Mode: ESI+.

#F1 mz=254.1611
98.060   82 (C5H8NO+ loss of C6H12N4O)
125.071   190 (C6H9N2O+ loss of C5H11N3O)
167.118   286 (C9H15N2O+ loss of C2H5N3O)
194.128   56 (C10H16N3O+ loss of CH4N2O)
195.113   999 (C10H15N2O2+ loss of CH5N3)
196.116   72
254.161   92 (precursor)
Annotation: [M+H]+ of C11H19N5O2; a weak lead is Verpacamide A, NC(N)=NCCCC1NC(=O)C2CCCN2C1=O or something close to it. Likely class: Carboxylic acids and derivatives. Retention 0.2 min.
Possible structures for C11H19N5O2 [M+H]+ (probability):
Verpacamide A, NC(N)=NCCCC1NC(=O)C2CCCN2C1=O 59%
none of these 41%

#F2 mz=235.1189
70.066   58 (C4H8N+ pyrrolinium (proline/pyrrolidine immonium))
82.053   61
83.061   78 (C4H7N2+ (piece *Cc1cnc[nH]1))
93.045   73 (C5H5N2+ loss of C6H10N2O2)
110.071   999 (C5H8N3+ histidine immonium)
154.073   49
162.102   174 (C9H12N3+ loss of C2H3NO2)
166.062   42 (C7H8N3O2+ loss of C4H7N)
207.125   55 (C10H15N4O+ loss of CO)
217.109   68 (C11H13N4O+ loss of H2O)
235.118   433 (precursor)
Annotation: [M+H]+ of C11H14N4O2, probably Cyclo(his-pro), O=C1C(Cc2cnc[nH]2)N=C(O)C2CCCN12. Likely class: Carboxylic acids and derivatives. Retention 0.2 min.
Possible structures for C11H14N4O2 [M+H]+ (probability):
Cyclo(his-pro), O=C1C(Cc2cnc[nH]2)N=C(O)C2CCCN12 86%
none of these 14%

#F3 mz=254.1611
98.061   117 (C5H8NO+ loss of C6H12N4O)
125.071   207 (C6H9N2O+ loss of C5H11N3O)
167.118   299 (C9H15N2O+ loss of C2H5N3O)
194.128   49 (C10H16N3O+ loss of CH4N2O)
195.113   999 (C10H15N2O2+ loss of CH5N3)
196.116   64
254.161   72 (precursor)
Annotation: [M+H]+ of C11H19N5O2; a weak lead is Verpacamide A, NC(N)=NCCCC1NC(=O)C2CCCN2C1=O or something close to it. Likely class: Carboxylic acids and derivatives. Retention 0.3 min.
Possible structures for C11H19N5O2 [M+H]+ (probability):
Verpacamide A, NC(N)=NCCCC1NC(=O)C2CCCN2C1=O 68%
none of these 32%

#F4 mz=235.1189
70.066   49 (C4H8N+ pyrrolinium (proline/pyrrolidine immonium))
82.053   64
83.061   57 (C4H7N2+ (piece *Cc1cnc[nH]1))
93.044   69 (C5H5N2+ loss of C6H10N2O2)
110.071   999 (C5H8N3+ histidine immonium)
111.074   41
137.071   48 (C7H9N2O+ loss of C4H6N2O)
154.072   56
162.103   159 (C9H12N3+ loss of C2H3NO2)
166.062   60 (C7H8N3O2+ loss of C4H7N)
207.125   74 (C10H15N4O+ loss of CO)
217.109   77 (C11H13N4O+ loss of H2O)
235.118   436 (precursor)
Annotation: [M+H]+ of C11H14N4O2, probably Cyclo(his-pro), O=C1C(Cc2cnc[nH]2)N=C(O)C2CCCN12. Retention 0.3 min.
Possible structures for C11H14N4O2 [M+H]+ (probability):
Cyclo(his-pro), O=C1C(Cc2cnc[nH]2)N=C(O)C2CCCN12 89%
none of these 11%

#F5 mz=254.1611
98.060   103 (C5H8NO+ loss of C6H12N4O)
125.071   213 (C6H9N2O+ loss of C5H11N3O)
167.118   296 (C9H15N2O+ loss of C2H5N3O)
194.129   45 (C10H16N3O+ loss of CH4N2O)
195.113   999 (C10H15N2O2+ loss of CH5N3)
196.116   70
254.161   82 (precursor)
Annotation: [M+H]+ of C11H19N5O2; a weak lead is Verpacamide A, NC(N)=NCCCC1NC(=O)C2CCCN2C1=O or something close to it. Likely class: Carboxylic acids and derivatives. Retention 0.4 min.
Possible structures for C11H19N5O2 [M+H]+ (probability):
Verpacamide A, NC(N)=NCCCC1NC(=O)C2CCCN2C1=O 68%
none of these 32%

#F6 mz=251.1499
98.061   102 (C5H8NO+ loss of C7H11N3O)
110.072   55 (C5H8N3+ loss of C7H11NO2)
125.071   195 (C6H9N2O+ loss of C6H10N2O)
167.118   260 (C9H15N2O+ loss of C3H4N2O)
195.112   999 (C10H15N2O2+ loss of C2H4N2)
196.116   48
Annotation: Ion C12H19N4O2+, likely [M+H]+ of C12H18N4O2; structure open. Likely class: Carboxylic acids and derivatives. Retention 0.4 min.
Possible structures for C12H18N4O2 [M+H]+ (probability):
Cyclo(histidyl-leucyl), CC(C)CC1NC(=O)C(Cc2cnc[nH]2)NC1=O 37%
none of these 63%

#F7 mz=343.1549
105.034   999 (C7H5O+)
106.038   150
131.002   49
163.075   717 (C10H11O2+ loss of C10H12O3)
Annotation: Likely Di(propylene glycol) dibenzoate, CC(COCC(C)OC(=O)c1ccccc1)OC(=O)c1ccccc1 or a close isomer (C20H22O5, [M+H]+). Likely class: Benzene and substituted derivatives. Retention 0.6 min.
Possible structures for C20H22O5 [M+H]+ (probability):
Di(propylene glycol) dibenzoate, CC(COCC(C)OC(=O)c1ccccc1)OC(=O)c1ccccc1 33%
2-(2-benzoyloxypropoxy)propyl benzoate, CC(COC(=O)c1ccccc1)OCC(C)OC(=O)c1ccccc1 11%
3-(3-benzoyloxypropoxy)propyl benzoate, O=C(OCCCOCCCOC(=O)c1ccccc1)c1ccccc1 10%
2-(1-benzoyloxypropan-2-yloxy)propyl benzoate, CC(COC(=O)c1ccccc1)OC(C)COC(=O)c1ccccc1 9%
none of these 37%

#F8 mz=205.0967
91.054   78 (C7H7+ loss of C4H6N2O2)
115.055   200 (C9H7+ loss of C2H6N2O2)
117.058   100
118.065   999 (C8H8N+ (piece *c1c[nH]c2ccccc12))
119.069   70
130.066   176 (C9H8N+ indolylmethyl (quinolinium))
132.080   250 (C9H10N+ (piece *Cc1c[nH]c2ccccc12))
142.064   215 (C10H8N+ loss of CH5NO2)
143.073   387
144.081   343 (C10H10N+ loss of CH3NO2)
146.060   871 (C9H8NO+ loss of C2H5NO)
159.091   115 (C10H11N2+ tryptophan immonium)
170.060   152 (C11H8NO+ loss of H2O + NH3)
188.070   73 (C11H10NO2+ loss of NH3)
Annotation: [M+H]+ of C11H12N2O2, probably Tryptophan, NC(Cc1c[nH]c2ccccc12)C(=O)O. Likely class: Indoles and derivatives. Retention 0.9 min.
Possible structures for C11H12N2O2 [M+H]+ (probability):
Tryptophan, NC(Cc1c[nH]c2ccccc12)C(=O)O 72%
none of these 28%

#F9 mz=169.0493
68.998   161 (C3HO2+ loss of C5H8O2)
70.066   53
81.034   66 (C5H5O+ loss of C3H4O3)
84.961   100
111.007   999 (C5H3O3+ loss of C3H6O)
126.031   248
127.034   53
139.124   53
141.054   237 (C7H9O3+ loss of CO)
142.985   43
Annotation: [M+H]+ of C8H8O4; best candidate, uncertain: 2,6-Dimethoxyquinone, COC1=CC(=O)C=C(OC)C1=O. Likely class: Organooxygen compounds. Retention 1.7 min.
Possible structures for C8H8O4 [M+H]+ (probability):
2,6-Dimethoxyquinone, COC1=CC(=O)C=C(OC)C1=O 60%
2,5-Dimethoxy-1,4-benzoquinone, COC1=CC(=O)C(OC)=CC1=O 14%
4,5-dimethoxycyclohexa-3,5-diene-1,2-dione, COC1=CC(=O)C(=O)C=C1OC 5%
3,5-dimethoxycyclohexa-3,5-diene-1,2-dione, COC1=CC(=O)C(=O)C(OC)=C1 4%
none of these 17%

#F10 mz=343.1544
105.034   999 (C7H5O+)
106.036   61
157.018   40
163.075   957 (C10H11O2+ loss of C10H12O3)
164.080   123
Annotation: Likely Di(propylene glycol) dibenzoate, CC(COCC(C)OC(=O)c1ccccc1)OC(=O)c1ccccc1 or a close isomer (C20H22O5, [M+H]+). Likely class: Benzene and substituted derivatives. Retention 1.8 min.
Possible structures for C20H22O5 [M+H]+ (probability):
Di(propylene glycol) dibenzoate, CC(COCC(C)OC(=O)c1ccccc1)OC(=O)c1ccccc1 34%
2-(2-benzoyloxypropoxy)propyl benzoate, CC(COC(=O)c1ccccc1)OCC(C)OC(=O)c1ccccc1 11%
3-(3-benzoyloxypropoxy)propyl benzoate, O=C(OCCCOCCCOC(=O)c1ccccc1)c1ccccc1 10%
2-(1-benzoyloxypropan-2-yloxy)propyl benzoate, CC(COC(=O)c1ccccc1)OC(C)COC(=O)c1ccccc1 9%
none of these 36%

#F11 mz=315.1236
105.034   574 (C7H5O+)
149.060   999 (C9H9O2+ loss of C9H10O3)
150.062   123
Annotation: Likely Diethylene glycol dibenzoate, O=C(OCCOCCOC(=O)c1ccccc1)c1ccccc1 or a close isomer (C18H18O5, [M+H]+). Retention 2.8 min.
Possible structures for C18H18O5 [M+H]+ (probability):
Diethylene glycol dibenzoate, O=C(OCCOCCOC(=O)c1ccccc1)c1ccccc1 45%
none of these 55%

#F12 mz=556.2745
123.079   16
149.058   14
165.058   14
181.048   101
181.082   16
213.123   40
230.089   24
231.076   22
235.105   44
267.157   30
313.163   17
316.163   47
337.102   37
344.161   22
362.166   57
363.166   19
441.208   19 (C21H30N4NaO5+ loss of C5H9NO2)
459.224   318
460.223   62
556.273   999 (precursor)
Annotation: Tentative composition C26H39N5NaO7+. This scan alone may not settle the call. Retention 3.1 min.

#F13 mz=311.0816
92.050   167 (C6H6N+ (piece *c1ccc(N)cc1))
108.045   434 (C6H6NO+)
141.054   47
154.061   113 (C6H8N3O2+ (piece *Nc1cc(OC)nc(OC)n1))
155.069   59
156.011   362 (C6H6NO2S+ (piece *S(=O)(=O)c1ccc(N)cc1))
156.077   999 (C6H10N3O2+ (piece *Nc1cc(OC)nc(OC)n1))
157.080   54
173.058   102
218.023   77 (C6H8N3O4S+ (piece *S(=O)(=O)Nc1cc(OC)nc(OC)n1))
230.080   47
245.104   103 (C12H13N4O2+ loss of H2O2S)
311.081   142 (precursor)
Annotation: [M+H]+ of C12H14N4O4S, probably Sulfadimethoxine, COc1cc(NS(=O)(=O)c2ccc(N)cc2)nc(OC)n1. Retention 3.8 min.
Possible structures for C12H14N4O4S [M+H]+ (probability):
Sulfadimethoxine, COc1cc(NS(=O)(=O)c2ccc(N)cc2)nc(OC)n1 79%
sulphamoprine, COc1cc(OC)nc(NS(=O)(=O)c2ccc(N)cc2)n1 9%
Sulfadoxine, COc1ncnc(NS(=O)(=O)c2ccc(N)cc2)c1OC 5%
none of these 7%

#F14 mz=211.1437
70.065   107 (C4H8N+ loss of C7H11NO2)
77.039   112 (C6H5+ loss of C5H14N2O2)
86.097   64 (C5H12N+ loss of C6H7NO2)
98.062   64 (C5H8NO+ loss of C6H11NO)
105.034   999 (C7H5O+ loss of C4H14N2O)
105.070   57 (C8H9+ loss of C3H10N2O2)
106.037   98
123.081   68 (C8H11O+ loss of C3H8N2O)
138.128   136 (C9H16N+ loss of C2H3NO2)
149.060   455
154.074   129
183.150   61 (C10H19N2O+ loss of CO)
194.113   41
211.145   143 (precursor)
Annotation: Tentative composition C11H19N2O2+. Retention 3.9 min.

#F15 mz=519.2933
84.081   77 (C5H10N+)
110.061   70 (C6H8NO+)
128.070   329 (C6H10NO2+)
130.087   90 (C6H12NO2+)
147.115   79 (C11H15+)
148.076   73 (C9H10NO+)
179.118   97 (C10H15N2O+)
180.100   71
191.117   78 (C11H15N2O+)
194.121   72
220.098   77 (C12H14NO3+)
225.125   238 (C11H17N2O3+)
226.126   62
228.125   107 (C11H18NO4+)
237.122   105 (C12H17N2O3+)
255.135   125 (C12H19N2O4+)
337.109   82
369.238   85 (C19H33N2O5+ loss of C5H10O5)
389.243   82 (C22H33N2O4+ loss of C2H10O6)
417.242   89
435.250   999 (C23H35N2O6+ loss of CH8O4)
436.253   243
447.251   215 (C24H35N2O6+ loss of H8O4)
465.262   323 (C24H37N2O7+ loss of 3 H2O)
466.270   83 (C21H40NO10+ loss of C3H3N)
483.274   156 (C24H39N2O8+ loss of 2 H2O)
501.285   206 (C24H41N2O9+ loss of H2O)
519.286   127 (precursor)
Annotation: Ion C24H43N2O10+, likely [M+H]+ of C24H42N2O10; structure open. This scan alone may not settle the call. Retention 3.9 min.

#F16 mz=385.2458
70.065   90 (C4H8N+)
105.070   50 (C8H9+)
107.085   47 (C8H11+)
112.086   240 (C5H10N3+)
114.102   64 (C5H12N3+)
115.086   83 (C5H11N2O+)
116.071   311 (C5H10NO2+)
123.083   51
130.098   74 (C5H12N3O+)
133.101   83 (C10H13+)
140.081   53 (C6H10N3O+)
147.117   169 (C11H15+)
157.109   66 (C6H13N4O+)
158.092   258 (C6H12N3O2+)
165.125   62 (C6H17N2O3+)
175.119   999 (C6H15N4O2+)
176.123   55
197.013   42
210.146   56 (C7H20N3O4+ loss of C11H13NO)
290.212   65
291.218   70
307.203   51 (C17H27N2O3+ loss of CH6N2O2)
308.187   92 (C17H26NO4+ loss of CH7N3O)
308.221   46
326.198   132 (C17H28NO5+ loss of CH5N3)
350.207   79 (C18H28N3O4+ loss of H2O + NH3)
383.209   61
385.247   533 (precursor)
Annotation: Ion C18H33N4O5+, likely [M+H]+ of C18H32N4O5; structure open. This scan alone may not settle the call. Retention 4.0 min.

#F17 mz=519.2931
84.080   70 (C5H10N+)
128.072   365 (C6H10NO2+)
147.116   137 (C11H15+)
148.077   87 (C9H10NO+)
164.108   146 (C10H14NO+)
179.118   100 (C10H15N2O+)
191.115   86
192.102   70 (C11H14NO2+)
210.112   73 (C11H16NO3+)
220.097   121 (C12H14NO3+)
225.125   437
228.122   174 (C11H18NO4+)
255.131   91
305.224   85
357.243   109
389.250   97 (C20H37O7+ loss of C4H6N2O3)
417.238   103 (C23H33N2O5+ loss of CH10O5)
435.250   999 (C23H35N2O6+ loss of CH8O4)
436.253   275
437.258   75
447.250   232 (C24H35N2O6+ loss of H8O4)
448.252   109
465.261   408 (C24H37N2O7+ loss of 3 H2O)
466.263   89
483.268   88 (C24H39N2O8+ loss of 2 H2O)
501.280   219 (C24H41N2O9+ loss of H2O)
502.282   78
519.289   85 (precursor)
Annotation: Ion C24H43N2O10+, likely [M+H]+ of C24H42N2O10; structure open. Retention 4.0 min.

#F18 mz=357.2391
84.081   999 (C5H10N+)
105.034   60 (C7H5O+)
105.068   52
107.085   41 (C8H11+)
119.086   57 (C9H11+)
129.102   448 (C6H13N2O+)
130.087   466 (C6H12NO2+)
133.103   52
137.060   56 (C8H9O2+)
147.115   459 (C11H15+)
148.118   52
155.081   62 (C7H11N2O2+)
163.077   66 (C10H11O2+ loss of C8H22N2O3)
165.128   82 (C11H17O+ loss of C7H16N2O4)
193.121   103 (C12H17O2+ loss of C6H16N2O3)
275.211   76 (C17H27N2O+ loss of CH6O4)
303.205   48 (C18H27N2O2+ loss of 3 H2O)
321.218   375 (C18H29N2O3+ loss of 2 H2O)
322.218   59
357.236   104 (precursor)
Annotation: Ion C18H33N2O5+, likely [M+H]+ of C18H32N2O5; structure open. Retention 4.0 min.

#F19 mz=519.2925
84.081   261 (C5H10N+)
86.096   104 (C5H12N+)
128.070   254 (C6H10NO2+)
130.086   143 (C6H12NO2+)
147.115   98 (C6H15N2O2+)
164.107   336 (C10H14NO+)
176.106   363 (C11H14NO+)
177.110   76
194.119   92 (C11H16NO2+)
225.121   360
237.119   95
255.133   137 (C12H19N2O4+)
294.207   99 (C17H28NO3+)
307.156   88
337.105   78
369.240   81 (C19H33N2O5+ loss of C5H10O5)
373.249   114 (C22H33N2O3+ loss of C2H10O7)
385.251   140
391.258   180 (C22H35N2O4+ loss of C2H8O6)
417.238   84 (C23H33N2O5+ loss of CH10O5)
435.249   999 (C23H35N2O6+ loss of CH8O4)
436.252   461
447.248   217 (C24H35N2O6+ loss of H8O4)
465.261   243 (C24H37N2O7+ loss of 3 H2O)
466.264   124 (C21H40NO10+ loss of C3H3N)
483.271   78 (C24H39N2O8+ loss of 2 H2O)
501.277   93 (C24H41N2O9+ loss of H2O)
502.284   76
Annotation: Ion C24H43N2O10+, likely [M+H]+ of C24H42N2O10; structure open. Retention 4.0 min.

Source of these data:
Organism: Homo sapiens
Mass spectrometer: maXis
Method: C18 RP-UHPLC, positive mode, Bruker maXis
Clinical group: preterm infant
Material: infant stool
Study: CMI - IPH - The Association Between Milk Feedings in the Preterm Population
